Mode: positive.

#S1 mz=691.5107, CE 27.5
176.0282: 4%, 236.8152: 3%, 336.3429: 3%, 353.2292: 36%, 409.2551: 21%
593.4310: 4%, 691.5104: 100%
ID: No annotation. Elutes at 9.8 min.

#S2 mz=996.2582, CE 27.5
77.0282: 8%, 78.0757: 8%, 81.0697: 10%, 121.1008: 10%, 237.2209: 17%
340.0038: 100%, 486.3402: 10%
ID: Fragments with one fitting formula: 121.1008 C9H13+, 81.0697 C6H9+. Elutes at 10.2 min.

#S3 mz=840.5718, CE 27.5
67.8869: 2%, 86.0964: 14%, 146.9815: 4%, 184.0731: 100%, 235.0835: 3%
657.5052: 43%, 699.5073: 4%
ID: Tentative composition C44H84NNaO10P+. Likely class: Glycerophospholipids. This ion alone may not settle the call. Confidence 0.74. Elutes at 10.3 min.
Fragment ions: m/z 86.0964 C5H12N+

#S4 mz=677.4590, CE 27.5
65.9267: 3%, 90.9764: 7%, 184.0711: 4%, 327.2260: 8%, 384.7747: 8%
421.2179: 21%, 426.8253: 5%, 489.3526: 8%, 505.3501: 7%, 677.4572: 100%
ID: Tentative composition C37H66NaO9+. Elutes at 10.4 min.
Fragment ions: m/z 421.2179 C21H34NaO7+ | m/z 489.3526 C28H50NaO5+ (loss of C9H16O4) | m/z 677.4572 C37H66NaO9+ precursor

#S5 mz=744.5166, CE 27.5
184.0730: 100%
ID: Probably PC 32:3;O, C40H74NO9P, as [M+H]+. Confidence 0.80. Elutes at 10.5 min.

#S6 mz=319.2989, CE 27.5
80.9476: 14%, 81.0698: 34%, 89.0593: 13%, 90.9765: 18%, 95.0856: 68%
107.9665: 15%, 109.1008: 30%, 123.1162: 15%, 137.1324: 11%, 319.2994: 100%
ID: A weak lead: FA 22:2, C22H40O2, [M+H-H2O]+. Confidence 0.55. Elutes at 10.5 min.
Fragment ions: m/z 81.0698 C6H9+ | m/z 95.0856 C7H11+ | m/z 109.1008 C8H13+ | m/z 123.1162 C9H15+ (loss of C13H24O) | m/z 137.1324 C10H17+ (loss of C12H22O) | m/z 319.2994 C22H39O+ precursor

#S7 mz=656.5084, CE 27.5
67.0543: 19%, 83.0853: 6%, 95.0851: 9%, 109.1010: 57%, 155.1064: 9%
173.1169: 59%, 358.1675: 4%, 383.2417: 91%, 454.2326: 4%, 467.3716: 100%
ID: Tentative composition C37H70NO8+. Elutes at 11.5 min.
Fragment ions: m/z 67.0543 C5H7+ | m/z 83.0853 C6H11+ | m/z 95.0851 C7H11+ | m/z 109.1010 C8H13+ | m/z 155.1064 C9H15O2+ | m/z 173.1169 C9H17O3+ | m/z 383.2417 C21H35O6+ | m/z 467.3716 C28H51O5+ (loss of C9H19NO3)

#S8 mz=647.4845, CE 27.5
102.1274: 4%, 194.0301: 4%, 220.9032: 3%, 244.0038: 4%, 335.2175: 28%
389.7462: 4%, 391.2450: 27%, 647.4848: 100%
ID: Tentative composition C37H68NaO7+. Elutes at 11.9 min.

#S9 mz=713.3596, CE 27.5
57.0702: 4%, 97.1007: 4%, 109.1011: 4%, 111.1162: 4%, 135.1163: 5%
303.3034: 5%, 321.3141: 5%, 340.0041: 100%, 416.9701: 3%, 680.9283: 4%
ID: Fragments with one fitting formula: 135.1163 C10H15+. Formula candidates: C36H54N2NaO11+ (score 0.19, explains 68%). Elutes at 12.0 min.

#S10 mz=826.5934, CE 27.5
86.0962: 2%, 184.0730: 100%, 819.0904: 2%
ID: Probably PC 38:4;O, C46H84NO9P, as [M+H]+. Confidence 0.79. Elutes at 12.2 min.

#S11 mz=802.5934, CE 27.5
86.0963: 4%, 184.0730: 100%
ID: Probably PC 36:2;O, C44H84NO9P, as [M+H]+. Confidence 0.84. The spectrum may be mixed. Elutes at 12.3 min.

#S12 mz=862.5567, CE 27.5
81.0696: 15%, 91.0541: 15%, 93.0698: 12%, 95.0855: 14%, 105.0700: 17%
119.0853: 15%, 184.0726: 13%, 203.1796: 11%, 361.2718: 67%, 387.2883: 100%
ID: Likely formula C48H80NO10P ([M+H]+, ion C48H81NO10P+). Likely class: Glycerophospholipids. Confidence 0.90. Elutes at 12.4 min.
Fragment ions: m/z 81.0696 C6H9+ | m/z 91.0541 C7H7+ | m/z 93.0698 C7H9+ | m/z 95.0855 C7H11+ | m/z 105.0700 C8H9+ | m/z 119.0853 C9H11+ | m/z 203.1796 C15H23+ | m/z 387.2883 C25H39O3+

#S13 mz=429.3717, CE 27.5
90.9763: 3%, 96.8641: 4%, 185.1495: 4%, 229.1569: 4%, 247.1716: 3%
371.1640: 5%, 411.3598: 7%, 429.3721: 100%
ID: Tentative composition C29H49O2+. This scan alone may not settle the call. Elutes at 12.4 min.

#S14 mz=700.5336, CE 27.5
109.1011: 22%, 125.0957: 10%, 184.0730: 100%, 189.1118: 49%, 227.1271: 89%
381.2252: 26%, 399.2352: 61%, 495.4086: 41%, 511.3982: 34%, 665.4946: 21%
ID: Fragments with one fitting formula: 125.0957 C8H13O+, 109.1011 C8H13+. Elutes at 12.7 min.

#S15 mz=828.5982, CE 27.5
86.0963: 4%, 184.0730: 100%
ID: Tentative composition C46H85NO9P+. What was isolated is the M+2 isotope of that ion. Confidence 0.50. The spectrum may be mixed. Elutes at 12.7 min.

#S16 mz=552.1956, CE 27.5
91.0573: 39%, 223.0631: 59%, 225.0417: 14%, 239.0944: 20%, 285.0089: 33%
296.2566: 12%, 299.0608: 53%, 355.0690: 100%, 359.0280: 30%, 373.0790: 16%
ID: Reads as siloxane background ion. Confidence 0.95. Elutes at 12.7 min.

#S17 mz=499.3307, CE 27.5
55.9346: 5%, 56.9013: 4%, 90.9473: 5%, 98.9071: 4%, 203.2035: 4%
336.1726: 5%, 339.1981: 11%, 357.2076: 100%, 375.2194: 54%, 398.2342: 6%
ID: Formula candidates: C33H43N2O2+ (score 0.62, explains 64%). Top candidate: [M+H]+ of C33H42N2O2. Elutes at 12.8 min.

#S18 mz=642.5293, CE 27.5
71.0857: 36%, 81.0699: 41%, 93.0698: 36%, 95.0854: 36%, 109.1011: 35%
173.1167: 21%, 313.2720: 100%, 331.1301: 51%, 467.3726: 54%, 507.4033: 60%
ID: Tentative composition C37H72NO7+. Confidence 0.69. Elutes at 12.8 min.
Fragment ions: m/z 71.0857 C5H11+ | m/z 81.0699 C6H9+ | m/z 93.0698 C7H9+ | m/z 95.0854 C7H11+ | m/z 109.1011 C8H13+ | m/z 173.1167 C9H17O3+ | m/z 467.3726 C28H51O5+ (loss of C9H21NO2)

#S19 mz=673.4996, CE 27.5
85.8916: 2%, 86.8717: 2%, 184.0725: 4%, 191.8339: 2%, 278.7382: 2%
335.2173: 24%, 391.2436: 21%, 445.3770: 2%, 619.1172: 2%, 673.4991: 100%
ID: Tentative composition C39H70NaO7+. This ion alone may not settle the call. Elutes at 12.8 min.

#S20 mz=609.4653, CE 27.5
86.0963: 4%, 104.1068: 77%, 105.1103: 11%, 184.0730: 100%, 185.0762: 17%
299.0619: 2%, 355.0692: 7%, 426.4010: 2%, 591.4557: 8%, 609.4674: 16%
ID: Probably LPC 24:0, C32H66NO7P, as [M+H]+. What was isolated is the M+1 isotope of that ion. Confidence 0.84. Elutes at 13.6 min.

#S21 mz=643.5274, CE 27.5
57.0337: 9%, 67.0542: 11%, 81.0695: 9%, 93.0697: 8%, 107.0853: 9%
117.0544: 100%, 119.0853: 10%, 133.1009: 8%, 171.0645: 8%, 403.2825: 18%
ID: Tentative composition C41H71O5+. Elutes at 13.7 min.
Fragment ions: m/z 57.0337 C3H5O+ | m/z 67.0542 C5H7+ | m/z 81.0695 C6H9+ | m/z 93.0697 C7H9+ | m/z 107.0853 C8H11+ | m/z 117.0544 C5H9O3+ | m/z 119.0853 C9H11+ | m/z 133.1009 C10H13+ | m/z 171.0645 C8H11O4+ | m/z 403.2825 C25H39O4+

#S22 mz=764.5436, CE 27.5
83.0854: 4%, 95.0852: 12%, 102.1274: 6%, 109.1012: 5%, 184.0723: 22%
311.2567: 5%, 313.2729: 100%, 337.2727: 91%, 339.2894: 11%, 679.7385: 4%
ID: Tentative composition C40H79NO10P+. This ion alone may not settle the call. Confidence 0.85. Elutes at 13.7 min.
Fragment ions: m/z 83.0854 C6H11+ | m/z 95.0852 C7H11+ | m/z 109.1012 C8H13+ | m/z 311.2567 C19H35O3+ | m/z 313.2729 C19H37O3+ | m/z 337.2727 C21H37O3+ | m/z 339.2894 C21H39O3+

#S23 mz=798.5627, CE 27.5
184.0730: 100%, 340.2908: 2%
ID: Likely formula C44H80NO9P ([M+H]+, ion C44H81NO9P+). Likely class: Glycerophospholipids. Confidence 0.89. Elutes at 13.9 min.

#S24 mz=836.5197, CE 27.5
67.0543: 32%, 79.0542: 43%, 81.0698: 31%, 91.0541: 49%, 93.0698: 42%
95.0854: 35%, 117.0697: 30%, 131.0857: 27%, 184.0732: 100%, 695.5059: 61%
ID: The ion is C49H75NO8P+. Likely class: Glycerophospholipids. This scan alone may not settle the call. Confidence 0.96. Elutes at 13.9 min.
Fragment ions: m/z 67.0543 C5H7+ | m/z 79.0542 C6H7+ | m/z 81.0698 C6H9+ | m/z 91.0541 C7H7+ | m/z 93.0698 C7H9+ | m/z 95.0854 C7H11+ | m/z 117.0697 C9H9+ | m/z 131.0857 C10H11+

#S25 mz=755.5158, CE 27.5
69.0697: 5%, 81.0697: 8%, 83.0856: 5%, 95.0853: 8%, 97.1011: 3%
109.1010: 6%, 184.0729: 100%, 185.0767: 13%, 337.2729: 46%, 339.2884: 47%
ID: Fragments with one fitting formula: 109.1010 C8H13+, 95.0853 C7H11+, 81.0697 C6H9+, 69.0697 C5H9+. Formula candidates: C37H76N2O11P+ (score 0.18, explains 95%). Elutes at 13.9 min.

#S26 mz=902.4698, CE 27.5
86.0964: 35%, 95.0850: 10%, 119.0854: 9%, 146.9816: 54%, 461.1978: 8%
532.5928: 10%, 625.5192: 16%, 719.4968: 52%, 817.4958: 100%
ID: Fragments with one fitting formula: 119.0854 C9H11+, 95.0850 C7H11+, 86.0964 C5H12N+. Possible markers: 86.0964 (leucine or isoleucine immonium). Elutes at 14.0 min.

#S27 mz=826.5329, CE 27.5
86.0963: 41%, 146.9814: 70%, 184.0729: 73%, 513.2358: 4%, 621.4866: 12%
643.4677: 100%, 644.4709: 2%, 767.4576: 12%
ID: Likely formula C46H78NO8P ([M+Na]+, ion C46H78NNaO8P+). Likely class: Glycerophospholipids. Confidence 0.87. Elutes at 14.0 min.
Fragment ions: m/z 86.0963 C5H12N+ | m/z 146.9814 C2H5NaO4P+ | m/z 513.2358 C27H39NaO6P+

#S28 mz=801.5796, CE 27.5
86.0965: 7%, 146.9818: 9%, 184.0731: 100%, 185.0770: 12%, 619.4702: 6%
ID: Tentative composition C44H83NO9P+. Likely class: Glycerophospholipids. What was isolated is the M+1 isotope of that ion. Confidence 0.87. Elutes at 14.1 min.

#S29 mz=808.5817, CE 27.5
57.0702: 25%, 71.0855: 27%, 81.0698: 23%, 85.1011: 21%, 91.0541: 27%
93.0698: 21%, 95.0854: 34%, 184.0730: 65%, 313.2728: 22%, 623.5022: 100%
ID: Tentative composition C46H83NO8P+. This ion alone may not settle the call. Confidence 0.67. The spectrum may be mixed. Elutes at 14.1 min.
Fragment ions: m/z 57.0702 C4H9+ | m/z 71.0855 C5H11+ | m/z 81.0698 C6H9+ | m/z 85.1011 C6H13+ | m/z 91.0541 C7H7+ | m/z 93.0698 C7H9+ | m/z 95.0854 C7H11+ | m/z 313.2728 C19H37O3+

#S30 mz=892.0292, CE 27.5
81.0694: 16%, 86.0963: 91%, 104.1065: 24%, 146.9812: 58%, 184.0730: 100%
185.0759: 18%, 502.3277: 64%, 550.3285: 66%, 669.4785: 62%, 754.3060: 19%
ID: Fragments with one fitting formula: 104.1065 C5H14NO+, 86.0963 C5H12N+, 81.0694 C6H9+. Possible markers: 104.1065 (choline). Elutes at 14.2 min.

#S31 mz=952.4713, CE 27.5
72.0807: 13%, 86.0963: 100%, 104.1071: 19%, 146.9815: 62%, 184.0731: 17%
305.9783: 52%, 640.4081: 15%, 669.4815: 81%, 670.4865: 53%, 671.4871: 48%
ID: Fragments with one fitting formula: 104.1071 C5H14NO+, 86.0963 C5H12N+, 72.0807 C4H10N+. Possible markers: 104.1071 (choline). Elutes at 14.2 min.

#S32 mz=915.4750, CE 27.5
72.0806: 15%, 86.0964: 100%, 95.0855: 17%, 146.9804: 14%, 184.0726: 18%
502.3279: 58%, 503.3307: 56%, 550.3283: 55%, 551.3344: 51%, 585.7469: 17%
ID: Fragments with one fitting formula: 95.0855 C7H11+, 86.0964 C5H12N+, 72.0806 C4H10N+. Elutes at 14.2 min.

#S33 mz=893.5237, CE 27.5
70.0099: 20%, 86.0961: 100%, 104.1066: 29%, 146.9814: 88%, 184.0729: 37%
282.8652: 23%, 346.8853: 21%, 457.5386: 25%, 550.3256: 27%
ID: Fragments with one fitting formula: 104.1066 C5H14NO+, 86.0961 C5H12N+. Possible markers: 104.1066 (choline). Elutes at 14.3 min.

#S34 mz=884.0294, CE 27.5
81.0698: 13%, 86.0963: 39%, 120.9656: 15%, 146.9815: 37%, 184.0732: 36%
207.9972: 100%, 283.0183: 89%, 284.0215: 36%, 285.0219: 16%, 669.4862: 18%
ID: Fragments with one fitting formula: 86.0963 C5H12N+, 81.0698 C6H9+. The spectrum may be mixed. Elutes at 14.3 min.

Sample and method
Acquired on: Thermo Q Exactive Orbitrap
Study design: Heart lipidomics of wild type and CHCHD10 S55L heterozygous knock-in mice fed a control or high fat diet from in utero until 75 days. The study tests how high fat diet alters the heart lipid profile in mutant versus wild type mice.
Sample metadata: method: positive mode; run type: pooled QC; chromatography: Reversed phase; Imtakt Cadenza CD-C18 (150 x 2.1mm, 3um); material: Heart; sample source: Heart
Project: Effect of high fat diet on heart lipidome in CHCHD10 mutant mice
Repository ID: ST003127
